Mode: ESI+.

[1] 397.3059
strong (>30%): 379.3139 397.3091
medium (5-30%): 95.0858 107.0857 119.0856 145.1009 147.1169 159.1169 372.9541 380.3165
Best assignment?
By mass alone: 159.1169 C12H15+, 147.1169 C11H15+, 145.1009 C11H13+, 119.0856 C9H11+, 107.0857 C8H11+, 95.0858 C7H11+. Retention 5.9 min.

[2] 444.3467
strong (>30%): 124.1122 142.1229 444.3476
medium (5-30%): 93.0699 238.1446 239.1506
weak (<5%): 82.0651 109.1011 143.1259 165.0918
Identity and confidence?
Best ion formula, uncertain: C28H46NO3+. Confidence 0.87. Retention 5.9 min.
Fragment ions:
  m/z 93.0699 C7H9+
  m/z 124.1122 C8H14N+
  m/z 142.1229 C8H16NO+
  m/z 238.1446 C13H20NO3+
  m/z 444.3476 C28H46NO3+ (precursor)

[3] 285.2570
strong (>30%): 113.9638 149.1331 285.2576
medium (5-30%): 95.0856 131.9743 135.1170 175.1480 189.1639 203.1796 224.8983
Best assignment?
By mass alone: 149.1331 C11H17+, 135.1170 C10H15+, 95.0856 C7H11+. Retention 5.9 min.

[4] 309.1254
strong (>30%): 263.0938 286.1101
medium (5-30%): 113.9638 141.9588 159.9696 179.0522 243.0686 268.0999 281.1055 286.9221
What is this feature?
Reads as iron adduct ion (FeC14H25N2O2+). Confidence 0.58. Retention 5.9 min.

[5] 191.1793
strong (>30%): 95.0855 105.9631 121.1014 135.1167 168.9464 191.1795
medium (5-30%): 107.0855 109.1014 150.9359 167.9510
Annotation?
Ion formula C14H23+; adduct and structure open. Much of the strong signal is not assigned to this ion. Retention 6.0 min.

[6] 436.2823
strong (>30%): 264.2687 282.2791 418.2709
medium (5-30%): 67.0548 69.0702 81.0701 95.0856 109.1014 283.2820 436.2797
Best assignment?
A weak lead: LPE O-16:2, C21H42NO6P, [M+H]+. Confidence 0.68. Retention 6.0 min.
Fragment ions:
  m/z 67.0548 C5H7+
  m/z 69.0702 C5H9+
  m/z 81.0701 C6H9+
  m/z 95.0856 C7H11+
  m/z 109.1014 C8H13+
  m/z 264.2687 C18H34N+
  m/z 282.2791 C18H36NO+
  m/z 418.2709 C21H41NO5P+ (H2O lost)
  m/z 436.2797 C21H43NO6P+ (precursor)

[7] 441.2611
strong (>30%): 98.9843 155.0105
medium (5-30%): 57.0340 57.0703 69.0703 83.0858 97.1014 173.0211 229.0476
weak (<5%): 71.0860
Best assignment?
A weak lead: LPG O-14:1, C20H41O8P, [M+H]+. Confidence 0.64. Retention 6.0 min.
Fragment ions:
  m/z 57.0340 C3H5O+
  m/z 57.0703 C4H9+
  m/z 69.0703 C5H9+
  m/z 83.0858 C6H11+
  m/z 97.1014 C7H13+
  m/z 98.9843 H4O4P+
  m/z 155.0105 C3H8O5P+
  m/z 173.0211 C3H10O6P+
  m/z 229.0476 C6H14O7P+

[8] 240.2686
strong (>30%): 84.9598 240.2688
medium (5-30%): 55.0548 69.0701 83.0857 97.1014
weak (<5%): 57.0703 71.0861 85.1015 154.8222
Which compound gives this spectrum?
Ion formula C16H34N+; adduct and structure open. Confidence 1.00. Retention 6.0 min.
Fragment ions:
  m/z 55.0548 C4H7+
  m/z 57.0703 C4H9+
  m/z 69.0701 C5H9+
  m/z 71.0861 C5H11+
  m/z 83.0857 C6H11+
  m/z 85.1015 C6H13+
  m/z 97.1014 C7H13+
  m/z 240.2688 C16H34N+ (precursor)

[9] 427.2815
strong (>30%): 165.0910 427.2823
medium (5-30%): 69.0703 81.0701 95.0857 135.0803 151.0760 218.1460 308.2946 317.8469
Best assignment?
Best ion formula, uncertain: C27H39O4+. Possibly formed in the source. Confidence 0.61. Retention 6.3 min.
Fragment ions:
  m/z 69.0703 C5H9+
  m/z 81.0701 C6H9+
  m/z 95.0857 C7H11+
  m/z 135.0803 C9H11O+
  m/z 151.0760 C9H11O2+
  m/z 165.0910 C10H13O2+
  m/z 427.2823 C27H39O4+ (precursor)

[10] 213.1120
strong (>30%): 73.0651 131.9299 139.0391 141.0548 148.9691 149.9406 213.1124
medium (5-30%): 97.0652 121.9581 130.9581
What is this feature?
Ion formula C11H17O4+; adduct and structure open. A better scan would help confirm this. Much of the strong signal is not assigned to this ion. Retention 6.3 min.

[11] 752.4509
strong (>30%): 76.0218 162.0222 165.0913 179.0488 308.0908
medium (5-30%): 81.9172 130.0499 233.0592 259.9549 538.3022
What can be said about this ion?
Ion C39H66N3O9S+, likely [M+H]+ of C39H65N3O9S; structure open. Confidence 0.84. Retention 6.3 min.
Fragment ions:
  m/z 76.0218 C2H6NS+
  m/z 130.0499 C5H8NO3+
  m/z 162.0222 C5H8NO3S+
  m/z 165.0913 C10H13O2+

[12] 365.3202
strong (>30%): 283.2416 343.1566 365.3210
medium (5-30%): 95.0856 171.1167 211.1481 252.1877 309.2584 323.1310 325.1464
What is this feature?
Ion formula C27H41+; adduct and structure open. Much of the strong signal is not assigned to this ion. Retention 6.4 min.

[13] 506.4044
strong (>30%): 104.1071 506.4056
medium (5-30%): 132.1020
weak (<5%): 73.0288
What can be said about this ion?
Ranked ion formulas (unconfirmed): C27H56NO7+, score 0.85. By mass alone: 104.1071 C5H14NO+. Often a marker: 104.1071 (choline); isomers are possible. Retention 6.5 min.

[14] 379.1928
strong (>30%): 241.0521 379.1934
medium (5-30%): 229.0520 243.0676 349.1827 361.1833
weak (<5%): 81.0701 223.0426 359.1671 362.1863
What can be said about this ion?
Best ion formula, uncertain: C22H24FN4O+. Confidence 0.55. Retention 6.6 min.
Fragment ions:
  m/z 81.0701 C6H9+
  m/z 229.0520 C11H6FN4O+
  m/z 241.0521 C12H6FN4O+
  m/z 243.0676 C12H8FN4O+
  m/z 349.1827 C21H22FN4+ (CH2O lost)
  m/z 361.1833 C22H22FN4+ (H2O lost)
  m/z 379.1934 C22H24FN4O+ (precursor)

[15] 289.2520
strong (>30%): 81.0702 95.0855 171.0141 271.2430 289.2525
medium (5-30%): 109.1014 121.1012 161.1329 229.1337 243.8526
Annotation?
Ion formula C20H33O+; adduct and structure open. Confidence 1.00. Retention 6.6 min.
Chance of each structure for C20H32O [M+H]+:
  Ethylestrenol, CCC1(O)CCC2C3CCC4=CCCCC4C3CCC21C 0.27
  not listed 0.73
Fragment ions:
  m/z 81.0702 C6H9+
  m/z 95.0855 C7H11+
  m/z 109.1014 C8H13+
  m/z 121.1012 C9H13+
  m/z 161.1329 C12H17+
  m/z 271.2430 C20H31+ (H2O lost)
  m/z 289.2525 C20H33O+ (precursor)

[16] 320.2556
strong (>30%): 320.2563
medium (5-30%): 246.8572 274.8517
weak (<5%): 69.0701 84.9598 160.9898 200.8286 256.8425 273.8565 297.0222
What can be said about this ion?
Ion formula C18H35NNaO2+; adduct and structure open. Another ion of the same compound would help confirm this. Retention 6.6 min.

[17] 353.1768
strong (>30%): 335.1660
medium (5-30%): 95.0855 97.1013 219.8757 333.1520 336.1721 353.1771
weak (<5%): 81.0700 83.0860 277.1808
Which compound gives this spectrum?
Ranked ion formulas (unconfirmed): C19H29O4S+, score 0.19. Neutral losses: H2O to 335.1660. By mass alone: 97.1013 C7H13+, 95.0855 C7H11+. Retention 6.6 min.

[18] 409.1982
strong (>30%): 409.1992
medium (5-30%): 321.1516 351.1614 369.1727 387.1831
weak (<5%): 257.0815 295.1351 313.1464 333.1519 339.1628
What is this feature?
No confident match or formula. Retention 6.6 min.

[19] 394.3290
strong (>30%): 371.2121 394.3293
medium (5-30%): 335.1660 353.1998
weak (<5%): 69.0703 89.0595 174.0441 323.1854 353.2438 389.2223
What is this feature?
By mass alone: 89.0595 C4H9O2+, 69.0703 C5H9+. Retention 6.6 min.

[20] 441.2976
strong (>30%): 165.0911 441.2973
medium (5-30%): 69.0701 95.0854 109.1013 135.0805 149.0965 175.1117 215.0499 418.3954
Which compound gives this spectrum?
Ranked ion formulas (unconfirmed): C21H46O7P+, score 0.48; C28H41O4+, score 0.17; C23H41N2O6+, score 0.10. By mass alone: 149.0965 C10H13O+, 109.1013 C8H13+, 95.0854 C7H11+, 69.0701 C5H9+. Retention 6.7 min.

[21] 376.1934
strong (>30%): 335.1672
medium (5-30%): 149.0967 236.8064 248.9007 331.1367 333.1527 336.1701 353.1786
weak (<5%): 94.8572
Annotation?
Ranked ion formulas (unconfirmed): C21H30NO3S+, score 0.57. If right, neutral C21H29NO3S, [M+H]+. Under C21H30NO3S+: assigned ions: 335.1672 C19H27O3S+, 333.1527 C19H25O3S+, 331.1367 C19H23O3S+, 149.0967 C10H13O+. Retention 6.7 min.

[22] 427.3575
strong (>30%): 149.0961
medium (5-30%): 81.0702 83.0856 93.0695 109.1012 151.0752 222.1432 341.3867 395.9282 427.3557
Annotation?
Best ion formula, uncertain: C29H47O2+. Confidence 0.78. Retention 6.7 min.
Chance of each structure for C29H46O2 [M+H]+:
  Cholesta-3,5-dien-3-ol acetate, CC(=O)OC1=CC2=CCC3C(CCC4(C)C(C(C)CCCC(C)C)CCC34)C2(C)CC1 0.26
  CC(C)=CCCC(C)=CCCC(C)=CCCC1(C)CCC2=C(C)C(O)C(C)C(C)=C2O1 0.11
  CC(=O)OC1=CCC2(C)C(=C1)CCC1C2CCC2(C)C(C(C)CCCC(C)C)CCC12 0.10
  CC(=O)OC1=CC2CCC3C(CCC4(C)C(C(C)CCCC(C)C)CCC34)C2(C)C=C1 0.08
  CC(C)=CCCC(C)=CCCC(C)=CCCC1(C)CCC2=C(O1)C(C)=C(C)C(O)C2C 0.07
  not listed 0.38
Fragment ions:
  m/z 81.0702 C6H9+
  m/z 83.0856 C6H11+
  m/z 93.0695 C7H9+
  m/z 109.1012 C8H13+
  m/z 149.0961 C10H13O+
  m/z 151.0752 C9H11O2+
  m/z 427.3557 C29H47O2+ (precursor)

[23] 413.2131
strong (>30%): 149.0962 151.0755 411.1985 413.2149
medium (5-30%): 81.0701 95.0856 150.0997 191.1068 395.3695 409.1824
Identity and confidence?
Ranked ion formulas (unconfirmed): C16H33N2O10+, score 0.10. By mass alone: 95.0856 C7H11+, 81.0701 C6H9+. Retention 6.7 min.

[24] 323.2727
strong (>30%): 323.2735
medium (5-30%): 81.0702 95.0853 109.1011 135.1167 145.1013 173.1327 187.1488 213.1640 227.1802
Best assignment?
Best ion formula, uncertain: C24H35+. Possibly formed in the source. Confidence 0.88. Retention 6.8 min.
Fragment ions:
  m/z 81.0702 C6H9+
  m/z 95.0853 C7H11+
  m/z 109.1011 C8H13+
  m/z 135.1167 C10H15+
  m/z 145.1013 C11H13+
  m/z 173.1327 C13H17+
  m/z 187.1488 C14H19+
  m/z 213.1640 C16H21+
  m/z 227.1802 C17H23+ (C7H12 lost)
  m/z 323.2735 C24H35+ (precursor)

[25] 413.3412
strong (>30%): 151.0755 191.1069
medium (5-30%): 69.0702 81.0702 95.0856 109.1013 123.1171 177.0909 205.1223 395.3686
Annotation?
Tentatively CC(C)=CCCC(C)CCCC(C)=CCCC1(C)CCc2cc(O)c(C)c(C)c2O1 or a related isomer (C28H44O2, [M+H]+). Likely class: Prenol lipids. Confidence 0.52. Retention 6.8 min.
Chance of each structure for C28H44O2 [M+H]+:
  CC(C)=CCCC(C)CCCC(C)=CCCC1(C)CCc2cc(O)c(C)c(C)c2O1 0.20
  CC(=CCCC1(C)CCc2c(C)c(O)cc(C)c2O1)CCC=C(C)CCCC(C)C 0.20
  C=CC(C(C)CCC=C(C)CCCC(C)C)C1(C)CCc2c(C)c(O)cc(C)c2O1 0.03
  not listed 0.57
Fragment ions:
  m/z 69.0702 C5H9+
  m/z 81.0702 C6H9+
  m/z 95.0856 C7H11+
  m/z 109.1013 C8H13+
  m/z 123.1171 C9H15+
  m/z 151.0755 C9H11O2+
  m/z 177.0909 C11H13O2+
  m/z 191.1069 C12H15O2+
  m/z 205.1223 C13H17O2+

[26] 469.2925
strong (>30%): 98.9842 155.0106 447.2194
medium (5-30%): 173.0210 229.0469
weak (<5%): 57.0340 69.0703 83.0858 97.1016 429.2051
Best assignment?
Likely the lipid LPG O-16:1 (C22H45O8P, [M+H]+). Confidence 0.90. Retention 6.9 min.
Fragment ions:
  m/z 69.0703 C5H9+
  m/z 98.9842 H4O4P+
  m/z 155.0106 C3H8O5P+
  m/z 173.0210 C3H10O6P+
  m/z 229.0469 C6H14O7P+

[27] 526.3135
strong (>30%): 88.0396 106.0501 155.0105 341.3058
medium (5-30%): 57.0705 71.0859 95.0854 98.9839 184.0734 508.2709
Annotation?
A weak lead: LPS 18:0, C24H48NO9P, [M+H]+. Confidence 0.67. Retention 6.9 min.
Fragment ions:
  m/z 57.0705 C4H9+
  m/z 71.0859 C5H11+
  m/z 88.0396 C3H6NO2+
  m/z 95.0854 C7H11+
  m/z 98.9839 H4O4P+
  m/z 106.0501 C3H8NO3+
  m/z 155.0105 C3H8O5P+
  m/z 184.0734 C5H15NO4P+
  m/z 341.3058 C21H41O3+

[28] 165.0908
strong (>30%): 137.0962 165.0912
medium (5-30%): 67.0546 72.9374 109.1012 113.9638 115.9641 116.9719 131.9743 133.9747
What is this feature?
Tentatively Duroquinone, CC1=C(C)C(=O)C(C)=C(C)C1=O or a related isomer (C10H12O2, [M+H]+). Retention 7.0 min.

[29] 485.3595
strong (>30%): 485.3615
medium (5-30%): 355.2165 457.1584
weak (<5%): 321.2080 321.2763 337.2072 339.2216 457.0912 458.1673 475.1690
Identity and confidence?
Ion formula C29H50NaO4+; adduct and structure open. Another ion of the same compound would help confirm this. Retention 7.0 min.

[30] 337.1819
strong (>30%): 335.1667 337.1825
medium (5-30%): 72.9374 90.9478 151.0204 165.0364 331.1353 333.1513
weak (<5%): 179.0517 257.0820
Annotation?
Reads as iron adduct ion (FeC18H33O2+). Confidence 0.58. Retention 7.0 min.

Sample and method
Organism: Homo sapiens
Instrument: Q Exactive
Preparation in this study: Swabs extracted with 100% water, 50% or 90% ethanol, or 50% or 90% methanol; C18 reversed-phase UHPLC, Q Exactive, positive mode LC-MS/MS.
Method: C18 RP-UHPLC Q Exactive positive
Material: feces
Study: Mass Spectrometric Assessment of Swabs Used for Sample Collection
Keywords: Swab, metabolomics, GNPS, feces
